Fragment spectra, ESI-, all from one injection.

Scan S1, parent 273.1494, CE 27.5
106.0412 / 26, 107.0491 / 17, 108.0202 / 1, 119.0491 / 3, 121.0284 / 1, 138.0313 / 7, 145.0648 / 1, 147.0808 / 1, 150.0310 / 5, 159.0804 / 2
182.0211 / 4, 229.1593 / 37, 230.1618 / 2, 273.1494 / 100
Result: Composition C17H21O3-; not identified further.

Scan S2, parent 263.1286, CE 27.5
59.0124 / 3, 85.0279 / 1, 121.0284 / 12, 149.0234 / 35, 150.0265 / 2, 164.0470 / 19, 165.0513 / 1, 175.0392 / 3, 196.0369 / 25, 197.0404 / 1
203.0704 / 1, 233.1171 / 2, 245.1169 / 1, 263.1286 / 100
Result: Best ion formula, uncertain: C15H19O4-.

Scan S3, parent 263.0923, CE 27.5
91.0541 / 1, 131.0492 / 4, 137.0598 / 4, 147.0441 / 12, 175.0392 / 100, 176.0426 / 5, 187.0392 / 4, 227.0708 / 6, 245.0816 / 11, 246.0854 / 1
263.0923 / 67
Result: Composition C14H15O5-; not identified further.

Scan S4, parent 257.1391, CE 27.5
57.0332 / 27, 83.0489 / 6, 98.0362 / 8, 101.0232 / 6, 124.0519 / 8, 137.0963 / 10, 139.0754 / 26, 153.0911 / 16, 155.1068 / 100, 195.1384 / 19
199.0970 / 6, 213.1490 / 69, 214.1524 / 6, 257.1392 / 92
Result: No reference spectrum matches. No formula scored well. Losses from the precursor: CO2 to 213.1490. By mass alone: 124.0519 C5H6N3O-, 98.0362 C3H4N3O-.

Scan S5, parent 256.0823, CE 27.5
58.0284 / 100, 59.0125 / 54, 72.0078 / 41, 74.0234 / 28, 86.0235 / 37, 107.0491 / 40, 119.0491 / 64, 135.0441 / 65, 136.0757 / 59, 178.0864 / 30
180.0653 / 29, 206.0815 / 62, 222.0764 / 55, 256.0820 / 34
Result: C11H14NO6-; most likely C11H15NO6 as [M-H]-. No structure assigned.

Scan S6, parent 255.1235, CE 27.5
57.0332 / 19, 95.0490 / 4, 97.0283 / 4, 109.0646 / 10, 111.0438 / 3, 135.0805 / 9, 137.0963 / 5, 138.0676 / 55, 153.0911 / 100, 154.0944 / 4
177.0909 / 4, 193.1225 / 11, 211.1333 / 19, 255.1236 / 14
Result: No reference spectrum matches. No formula scored well. Losses from the precursor: CO2 to 211.1333. By mass alone: 138.0676 C6H8N3O-.

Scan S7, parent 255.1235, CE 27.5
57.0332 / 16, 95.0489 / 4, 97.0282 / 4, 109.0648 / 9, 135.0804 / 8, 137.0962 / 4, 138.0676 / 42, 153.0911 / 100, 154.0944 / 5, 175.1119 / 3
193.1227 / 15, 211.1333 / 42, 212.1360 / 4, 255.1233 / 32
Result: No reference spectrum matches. No formula scored well. Losses from the precursor: CO2 to 211.1333. By mass alone: 138.0676 C6H8N3O-.

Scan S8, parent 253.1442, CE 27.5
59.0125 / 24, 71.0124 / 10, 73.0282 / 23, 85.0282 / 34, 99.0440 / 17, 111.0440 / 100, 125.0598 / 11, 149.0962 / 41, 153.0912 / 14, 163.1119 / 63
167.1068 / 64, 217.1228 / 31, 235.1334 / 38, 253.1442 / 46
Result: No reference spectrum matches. No formula scored well. Losses from the precursor: H2O to 235.1334, 2 H2O to 217.1228.

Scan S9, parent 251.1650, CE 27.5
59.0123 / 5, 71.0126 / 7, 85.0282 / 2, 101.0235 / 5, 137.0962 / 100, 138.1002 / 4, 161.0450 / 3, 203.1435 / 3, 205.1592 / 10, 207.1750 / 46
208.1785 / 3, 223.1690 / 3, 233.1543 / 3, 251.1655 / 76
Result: Best ion formula, uncertain: C15H23O3-. This spectrum alone may not be enough to confirm it.

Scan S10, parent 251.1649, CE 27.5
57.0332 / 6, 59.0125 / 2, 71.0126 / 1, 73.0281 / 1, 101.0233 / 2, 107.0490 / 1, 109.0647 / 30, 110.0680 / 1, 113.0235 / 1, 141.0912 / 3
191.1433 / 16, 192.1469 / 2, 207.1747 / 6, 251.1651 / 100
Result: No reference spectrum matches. No formula scored well. Losses from the precursor: CO2 to 207.1747, C2H4O2 to 191.1433.

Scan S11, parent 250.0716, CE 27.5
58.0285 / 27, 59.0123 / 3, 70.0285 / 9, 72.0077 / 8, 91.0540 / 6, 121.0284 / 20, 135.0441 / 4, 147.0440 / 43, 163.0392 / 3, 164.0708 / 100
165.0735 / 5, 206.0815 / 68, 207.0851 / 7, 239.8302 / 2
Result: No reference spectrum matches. No formula scored well. Losses from the precursor: CO2 to 206.0815, C3H2O3 to 164.0708, C5H7NO3 to 121.0284.

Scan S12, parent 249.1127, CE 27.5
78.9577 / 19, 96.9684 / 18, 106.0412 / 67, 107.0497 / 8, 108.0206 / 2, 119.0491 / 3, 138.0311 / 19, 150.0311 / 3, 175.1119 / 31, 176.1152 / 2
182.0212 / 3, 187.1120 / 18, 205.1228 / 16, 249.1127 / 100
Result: C14H17O4-; most likely C14H18O4 as [M-H]-. No structure assigned.

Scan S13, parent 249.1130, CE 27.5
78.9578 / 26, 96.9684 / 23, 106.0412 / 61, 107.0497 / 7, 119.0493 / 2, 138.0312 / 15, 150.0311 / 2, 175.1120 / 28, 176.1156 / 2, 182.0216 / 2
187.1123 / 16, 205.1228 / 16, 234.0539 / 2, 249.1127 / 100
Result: C14H17O4-; most likely C14H18O4 as [M-H]-. No structure assigned.

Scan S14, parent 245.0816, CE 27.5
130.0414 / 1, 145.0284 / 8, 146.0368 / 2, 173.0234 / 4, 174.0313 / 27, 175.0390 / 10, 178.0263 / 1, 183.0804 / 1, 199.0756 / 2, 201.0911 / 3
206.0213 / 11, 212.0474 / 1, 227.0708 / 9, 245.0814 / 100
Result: Composition C14H13O4-; not identified further.

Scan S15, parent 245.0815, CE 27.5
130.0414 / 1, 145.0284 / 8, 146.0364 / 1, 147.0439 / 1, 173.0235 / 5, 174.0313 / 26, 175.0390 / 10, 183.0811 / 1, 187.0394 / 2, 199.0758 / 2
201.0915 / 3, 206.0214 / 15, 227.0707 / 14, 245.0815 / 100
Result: Composition C14H13O4-; not identified further.

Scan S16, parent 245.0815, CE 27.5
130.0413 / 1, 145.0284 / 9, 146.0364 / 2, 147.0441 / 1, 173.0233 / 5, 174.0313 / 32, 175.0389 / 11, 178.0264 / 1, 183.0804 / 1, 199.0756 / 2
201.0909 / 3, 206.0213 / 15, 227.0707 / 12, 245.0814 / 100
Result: Composition C14H13O4-; not identified further.

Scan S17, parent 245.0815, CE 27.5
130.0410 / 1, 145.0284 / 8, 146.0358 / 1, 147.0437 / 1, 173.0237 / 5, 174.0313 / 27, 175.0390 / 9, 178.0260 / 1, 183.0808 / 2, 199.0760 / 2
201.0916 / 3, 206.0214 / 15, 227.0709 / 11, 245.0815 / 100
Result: Composition C14H13O4-; not identified further.

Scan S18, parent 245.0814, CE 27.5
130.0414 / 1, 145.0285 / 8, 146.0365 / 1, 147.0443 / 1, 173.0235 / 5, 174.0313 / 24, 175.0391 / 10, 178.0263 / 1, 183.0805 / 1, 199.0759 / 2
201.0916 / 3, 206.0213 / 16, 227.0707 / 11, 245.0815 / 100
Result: Composition C14H13O4-; not identified further.

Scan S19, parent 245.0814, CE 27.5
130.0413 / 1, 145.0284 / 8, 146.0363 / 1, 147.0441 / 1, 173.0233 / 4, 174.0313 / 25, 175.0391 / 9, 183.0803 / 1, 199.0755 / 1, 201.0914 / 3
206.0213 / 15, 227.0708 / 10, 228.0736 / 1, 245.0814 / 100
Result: Composition C14H13O4-; not identified further.

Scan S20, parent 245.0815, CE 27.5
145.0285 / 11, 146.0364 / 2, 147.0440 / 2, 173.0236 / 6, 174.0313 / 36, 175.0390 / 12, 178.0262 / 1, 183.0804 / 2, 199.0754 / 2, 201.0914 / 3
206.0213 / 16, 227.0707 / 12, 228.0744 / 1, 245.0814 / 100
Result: Composition C14H13O4-; not identified further.

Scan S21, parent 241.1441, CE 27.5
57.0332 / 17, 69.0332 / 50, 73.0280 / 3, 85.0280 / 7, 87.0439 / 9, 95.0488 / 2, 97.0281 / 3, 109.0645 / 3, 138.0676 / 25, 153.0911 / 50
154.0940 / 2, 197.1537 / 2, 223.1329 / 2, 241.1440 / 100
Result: Best ion formula, uncertain: C13H21O4-.

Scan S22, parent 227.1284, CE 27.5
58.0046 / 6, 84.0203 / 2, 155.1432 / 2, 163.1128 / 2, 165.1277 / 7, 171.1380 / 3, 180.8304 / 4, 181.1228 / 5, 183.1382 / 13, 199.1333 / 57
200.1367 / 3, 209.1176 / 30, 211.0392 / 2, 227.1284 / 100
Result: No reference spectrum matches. No formula scored well. Losses from the precursor: H2O to 209.1176, CO to 199.1333, CO2 to 183.1382.

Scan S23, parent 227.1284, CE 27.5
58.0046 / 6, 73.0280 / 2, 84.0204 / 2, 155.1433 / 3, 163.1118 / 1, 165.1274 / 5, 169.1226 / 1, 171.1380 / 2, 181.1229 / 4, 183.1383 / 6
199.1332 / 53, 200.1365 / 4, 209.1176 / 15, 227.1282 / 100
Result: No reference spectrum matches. No formula scored well. Losses from the precursor: H2O to 209.1176, CO to 199.1332, CO2 to 183.1383.

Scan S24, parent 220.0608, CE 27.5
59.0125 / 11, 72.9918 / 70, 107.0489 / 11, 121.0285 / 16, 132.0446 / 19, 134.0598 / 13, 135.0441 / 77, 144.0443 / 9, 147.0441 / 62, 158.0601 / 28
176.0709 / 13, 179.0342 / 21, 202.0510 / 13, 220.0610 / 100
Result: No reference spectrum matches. No formula scored well. Losses from the precursor: H2O to 202.0510, CO2 to 176.0709, C3H2O3 to 134.0598.

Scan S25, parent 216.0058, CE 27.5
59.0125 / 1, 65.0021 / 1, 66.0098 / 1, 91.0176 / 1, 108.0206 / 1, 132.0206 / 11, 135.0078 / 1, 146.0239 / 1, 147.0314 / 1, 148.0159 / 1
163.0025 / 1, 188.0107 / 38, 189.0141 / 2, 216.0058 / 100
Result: Best ion formula, uncertain: C9H2N3O4-. Estimated probability 0.69.

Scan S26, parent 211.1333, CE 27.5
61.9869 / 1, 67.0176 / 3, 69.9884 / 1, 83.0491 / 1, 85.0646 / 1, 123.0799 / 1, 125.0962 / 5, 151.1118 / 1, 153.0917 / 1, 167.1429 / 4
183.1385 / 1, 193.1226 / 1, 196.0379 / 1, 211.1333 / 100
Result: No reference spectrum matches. No formula scored well. Losses from the precursor: H2O to 193.1226, CO to 183.1385, CO2 to 167.1429, C2H4O2 to 151.1118.

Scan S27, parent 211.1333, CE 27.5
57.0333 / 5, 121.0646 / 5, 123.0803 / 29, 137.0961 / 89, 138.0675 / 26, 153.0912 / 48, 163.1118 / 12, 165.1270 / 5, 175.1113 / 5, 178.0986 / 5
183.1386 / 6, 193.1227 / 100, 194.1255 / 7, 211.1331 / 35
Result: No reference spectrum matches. No formula scored well. Losses from the precursor: H2O to 193.1227. By mass alone: 138.0675 C6H8N3O-.

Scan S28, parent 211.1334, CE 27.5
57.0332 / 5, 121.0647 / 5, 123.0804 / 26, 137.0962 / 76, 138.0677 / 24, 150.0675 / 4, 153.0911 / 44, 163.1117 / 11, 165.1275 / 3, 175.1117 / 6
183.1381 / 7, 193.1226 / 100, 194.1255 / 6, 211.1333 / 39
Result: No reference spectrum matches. No formula scored well. Losses from the precursor: H2O to 193.1226. By mass alone: 138.0677 C6H8N3O-.

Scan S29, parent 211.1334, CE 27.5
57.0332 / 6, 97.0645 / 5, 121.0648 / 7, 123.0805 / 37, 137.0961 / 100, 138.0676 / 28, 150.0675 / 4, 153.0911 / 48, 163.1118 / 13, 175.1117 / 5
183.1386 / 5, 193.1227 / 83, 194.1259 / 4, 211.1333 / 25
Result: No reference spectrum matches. No formula scored well. Losses from the precursor: H2O to 193.1227. By mass alone: 138.0676 C6H8N3O-.

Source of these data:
Source given for the study: Citrus trifoliata
Instrument: Q Exactive
Study: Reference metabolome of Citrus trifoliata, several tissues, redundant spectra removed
